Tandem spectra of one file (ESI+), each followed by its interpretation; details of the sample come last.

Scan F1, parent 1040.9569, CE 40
184.073, 136 C9H12O4+•
102.128, 299
88.113, 999
85.102, 80 C6H13+
What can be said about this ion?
Ion formula probably C67H126NO6+. Class: Glycerolipids. RT = 16.8 min

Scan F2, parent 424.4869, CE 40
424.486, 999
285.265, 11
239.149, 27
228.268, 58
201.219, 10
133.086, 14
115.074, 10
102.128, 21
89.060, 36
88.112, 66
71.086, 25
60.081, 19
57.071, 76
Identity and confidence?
Low-mass fragments fit 102.128 C6H16N+, 89.060 C4H9O2+, 88.112 C5H14N+, 71.086 C5H11+, 60.081 C3H10N+, 57.071 C4H9+. Often a marker: 89.060 (polyethylene glycol unit); isomers are possible. RT = 16.8 min

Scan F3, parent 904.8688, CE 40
631.562, 124
607.564, 131
605.548, 999
603.534, 627
577.519, 172 C37H69O4+
109.101, 141 C8H13+
95.086, 354 C7H11+
93.070, 153 C7H9+
88.113, 162 C5H14N+
83.086, 180 C6H11+
81.070, 351 C6H9+
71.086, 150 C5H11+
69.071, 199 C5H9+
67.055, 279 C5H7+
Annotation?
Ion formula probably C58H114NO5+. Another ion of the same compound would help confirm this. RT = 16.8 min

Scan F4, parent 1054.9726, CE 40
102.128, 999
88.112, 128
85.102, 200 C6H13+
Annotation?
Ion formula probably C68H128NO6+. Class: Glycerolipids. RT = 16.8 min

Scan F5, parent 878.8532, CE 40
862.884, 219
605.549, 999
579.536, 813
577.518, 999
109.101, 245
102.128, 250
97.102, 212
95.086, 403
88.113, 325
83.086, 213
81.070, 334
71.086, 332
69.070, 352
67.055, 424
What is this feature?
Low-mass fragments fit 109.101 C8H13+, 102.128 C6H16N+, 97.102 C7H13+, 95.086 C7H11+, 88.113 C5H14N+, 83.086 C6H11+, 81.070 C6H9+, 71.086 C5H11+, 69.070 C5H9+, 67.055 C5H7+. RT = 16.8 min

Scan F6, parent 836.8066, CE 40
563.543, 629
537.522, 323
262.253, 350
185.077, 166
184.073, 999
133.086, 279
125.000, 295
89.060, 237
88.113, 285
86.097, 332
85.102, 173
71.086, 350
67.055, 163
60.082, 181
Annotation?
Low-mass fragments fit 89.060 C4H9O2+, 88.113 C5H14N+, 86.097 C5H12N+, 85.102 C6H13+, 71.086 C5H11+, 67.055 C5H7+, 60.082 C3H10N+. Often a marker: 89.060 (polyethylene glycol unit); isomers are possible. RT = 16.8 min

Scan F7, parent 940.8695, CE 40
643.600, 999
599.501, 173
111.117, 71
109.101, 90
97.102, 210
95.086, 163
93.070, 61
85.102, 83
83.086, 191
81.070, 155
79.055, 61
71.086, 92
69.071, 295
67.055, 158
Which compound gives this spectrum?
Ion formula probably C61H114NO5+. RT = 16.8 min

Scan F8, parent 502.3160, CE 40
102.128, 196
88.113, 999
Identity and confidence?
Ion formula probably C29H44NO6+. The call may need more than this one scan. The spectrum may be mixed. RT = 16.8 min

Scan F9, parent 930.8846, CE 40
633.577, 552
631.570, 999 C41H75O4+
607.565, 395 C39H75O4+
603.533, 561
601.517, 305
109.101, 341 C8H13+
102.128, 280 C6H16N+
95.086, 579 C7H11+
93.070, 376 C7H9+
88.112, 355 C5H14N+
81.070, 922 C6H9+
79.055, 348 C6H7+
69.070, 484 C5H9+
67.055, 488 C5H7+
What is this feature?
Ion formula probably C60H116NO5+. Another ion of the same compound would help confirm this. RT = 16.8 min

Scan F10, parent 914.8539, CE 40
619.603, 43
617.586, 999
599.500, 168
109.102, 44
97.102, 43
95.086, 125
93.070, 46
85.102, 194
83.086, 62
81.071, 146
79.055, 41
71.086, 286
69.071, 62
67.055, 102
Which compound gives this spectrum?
Low-mass fragments fit 95.086 C7H11+, 85.102 C6H13+, 83.086 C6H11+, 81.071 C6H9+, 71.086 C5H11+, 69.071 C5H9+, 67.055 C5H7+. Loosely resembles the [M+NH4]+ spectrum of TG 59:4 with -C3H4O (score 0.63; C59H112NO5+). RT = 16.8 min

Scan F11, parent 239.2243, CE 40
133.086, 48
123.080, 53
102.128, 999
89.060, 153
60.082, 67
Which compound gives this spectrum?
Low-mass fragments fit 102.128 C6H16N+, 60.082 C3H10N+. The spectrum may be mixed. RT = 16.8 min

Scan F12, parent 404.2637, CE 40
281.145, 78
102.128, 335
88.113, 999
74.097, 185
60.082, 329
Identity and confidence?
Tentative formulas, best first: C20H38NO7+, score 0.84. Assuming C20H38NO7+: fragments: 102.128 C6H16N+, 88.113 C5H14N+, 74.097 C4H12N+, 60.082 C3H10N+. RT = 16.8 min

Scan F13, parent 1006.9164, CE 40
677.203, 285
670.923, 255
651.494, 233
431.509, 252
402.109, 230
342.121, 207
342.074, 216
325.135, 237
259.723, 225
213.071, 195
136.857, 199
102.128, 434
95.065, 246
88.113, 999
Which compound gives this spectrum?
Ion formula probably C66H120NO5+. Another ion of the same compound would help confirm this. Much of the strong signal is not assigned to this ion. RT = 16.8 min

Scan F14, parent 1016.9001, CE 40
719.633, 48 C49H83O3+
671.633, 170 C45H83O3+
102.128, 999 C6H16N+
97.102, 60 C7H13+
85.102, 219 C6H13+
83.086, 57 C6H11+
81.070, 50 C6H9+
74.097, 67 C4H12N+
What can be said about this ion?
Ion formula probably C67H118NO5+. Another ion of the same compound would help confirm this. RT = 16.8 min

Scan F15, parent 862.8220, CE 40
714.497, 394
589.556, 999 C39H73O3+
565.556, 597 C37H73O3+
521.018, 389
377.948, 391
344.080, 365
323.778, 371
248.006, 307
140.034, 333
88.113, 901
85.101, 344 C6H13+
83.086, 354 C6H11+
71.086, 636 C5H11+
60.081, 452
Identity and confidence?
Ion formula probably C55H108NO5+. RT = 16.8 min

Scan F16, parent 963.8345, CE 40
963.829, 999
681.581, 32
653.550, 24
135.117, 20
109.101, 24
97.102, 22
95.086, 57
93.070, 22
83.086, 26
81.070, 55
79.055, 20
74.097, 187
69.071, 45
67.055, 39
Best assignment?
Low-mass fragments fit 135.117 C10H15+, 109.101 C8H13+, 97.102 C7H13+, 95.086 C7H11+, 93.070 C7H9+, 83.086 C6H11+, 81.070 C6H9+, 79.055 C6H7+, 74.097 C4H12N+, 69.071 C5H9+, 67.055 C5H7+. RT = 16.9 min

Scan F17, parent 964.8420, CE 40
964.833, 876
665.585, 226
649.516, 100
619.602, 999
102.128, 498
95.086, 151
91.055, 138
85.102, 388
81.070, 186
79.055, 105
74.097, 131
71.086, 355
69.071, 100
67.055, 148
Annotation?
Low-mass fragments fit 102.128 C6H16N+, 95.086 C7H11+, 91.055 C7H7+, 85.102 C6H13+, 81.070 C6H9+, 79.055 C6H7+, 74.097 C4H12N+, 71.086 C5H11+, 69.071 C5H9+, 67.055 C5H7+. The spectrum may be mixed. RT = 16.9 min

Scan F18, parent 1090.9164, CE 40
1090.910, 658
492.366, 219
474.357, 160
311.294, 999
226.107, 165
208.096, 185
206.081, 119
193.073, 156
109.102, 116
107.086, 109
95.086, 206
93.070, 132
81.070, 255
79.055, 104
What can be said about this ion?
Low-mass fragments fit 109.102 C8H13+, 107.086 C8H11+, 95.086 C7H11+, 93.070 C7H9+, 81.070 C6H9+, 79.055 C6H7+. RT = 16.9 min

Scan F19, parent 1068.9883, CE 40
102.128, 999
85.102, 193 C6H13+
What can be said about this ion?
Ion formula probably C69H130NO6+. The call may need more than this one scan. RT = 16.9 min

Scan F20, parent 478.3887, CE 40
397.210, 40
102.128, 192 C6H16N+
88.113, 999 C5H14N+
74.097, 62 C4H12N+
60.082, 112 C3H10N+
Which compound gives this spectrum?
Ion formula probably C29H52NO4+. Class: Steroids and steroid derivatives. RT = 16.9 min

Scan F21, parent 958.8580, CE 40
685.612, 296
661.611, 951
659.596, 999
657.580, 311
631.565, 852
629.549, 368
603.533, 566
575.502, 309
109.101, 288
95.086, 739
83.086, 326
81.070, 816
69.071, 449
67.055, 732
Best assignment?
Low-mass fragments fit 109.101 C8H13+, 95.086 C7H11+, 83.086 C6H11+, 81.070 C6H9+, 69.071 C5H9+, 67.055 C5H7+. The spectrum may be mixed. RT = 16.9 min

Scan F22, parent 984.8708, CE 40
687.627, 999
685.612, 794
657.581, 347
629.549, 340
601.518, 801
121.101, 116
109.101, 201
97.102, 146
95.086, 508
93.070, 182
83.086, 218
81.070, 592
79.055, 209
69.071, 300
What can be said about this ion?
Low-mass fragments fit 121.101 C9H13+, 109.101 C8H13+, 97.102 C7H13+, 95.086 C7H11+, 93.070 C7H9+, 83.086 C6H11+, 81.070 C6H9+, 79.055 C6H7+, 69.071 C5H9+. The spectrum may be mixed. RT = 16.9 min

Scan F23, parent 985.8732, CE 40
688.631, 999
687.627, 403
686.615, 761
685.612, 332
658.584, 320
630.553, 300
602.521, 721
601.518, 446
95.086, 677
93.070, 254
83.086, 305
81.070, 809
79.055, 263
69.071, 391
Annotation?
Low-mass fragments fit 95.086 C7H11+, 93.070 C7H9+, 83.086 C6H11+, 81.070 C6H9+, 79.055 C6H7+, 69.071 C5H9+. The spectrum may be mixed. RT = 16.9 min

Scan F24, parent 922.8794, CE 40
910.428, 376
575.580, 366 C39H75O2+
572.338, 287
295.730, 268
234.101, 270
212.839, 270
162.088, 330
102.128, 645
97.101, 365 C7H13+
95.086, 645 C7H11+
88.113, 999
81.070, 321 C6H9+
71.086, 300 C5H11+
69.070, 505 C5H9+
Annotation?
Ion formula probably C58H116NO6+. Class: Glycerolipids. RT = 16.9 min

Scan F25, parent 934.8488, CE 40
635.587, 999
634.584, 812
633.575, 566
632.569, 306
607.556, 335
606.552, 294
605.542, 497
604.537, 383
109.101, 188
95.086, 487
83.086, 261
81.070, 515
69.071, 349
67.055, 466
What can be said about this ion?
Low-mass fragments fit 109.101 C8H13+, 95.086 C7H11+, 83.086 C6H11+, 81.070 C6H9+, 69.071 C5H9+, 67.055 C5H7+. The spectrum may be mixed. RT = 16.9 min

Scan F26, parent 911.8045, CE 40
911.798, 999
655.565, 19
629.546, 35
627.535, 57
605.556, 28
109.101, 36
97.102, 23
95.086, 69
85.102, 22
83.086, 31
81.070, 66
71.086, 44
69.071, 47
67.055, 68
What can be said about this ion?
Low-mass fragments fit 109.101 C8H13+, 97.102 C7H13+, 95.086 C7H11+, 85.102 C6H13+, 83.086 C6H11+, 81.070 C6H9+, 71.086 C5H11+, 69.071 C5H9+, 67.055 C5H7+. RT = 16.9 min

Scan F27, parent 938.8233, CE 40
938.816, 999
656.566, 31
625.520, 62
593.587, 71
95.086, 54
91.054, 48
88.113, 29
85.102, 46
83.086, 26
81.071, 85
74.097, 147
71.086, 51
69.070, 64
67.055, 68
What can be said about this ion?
Ion formula probably C59H110NaO6+. What was isolated is the M+1 isotope of that ion. The spectrum may be mixed. RT = 16.9 min

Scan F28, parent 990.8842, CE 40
102.128, 999
85.102, 222 C6H13+
What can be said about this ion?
Ion formula probably C65H116NO5+. The spectrum may be mixed. RT = 16.9 min

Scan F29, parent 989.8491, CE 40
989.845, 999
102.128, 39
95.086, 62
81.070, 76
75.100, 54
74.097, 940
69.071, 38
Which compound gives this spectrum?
Low-mass fragments fit 95.086 C7H11+, 81.070 C6H9+, 74.097 C4H12N+. The spectrum may be mixed. RT = 16.9 min

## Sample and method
Sample origin: Mus musculus
Instrument: Thermo Q Exactive Plus Orbitrap
Run details: method: positive ion mode, reversed phase C18; time: 2 weeks post-surgery; treatment: transverse aortic constriction; genotype: Fgf21 floxed control (wild type); material: heart; surgery: TAC
Data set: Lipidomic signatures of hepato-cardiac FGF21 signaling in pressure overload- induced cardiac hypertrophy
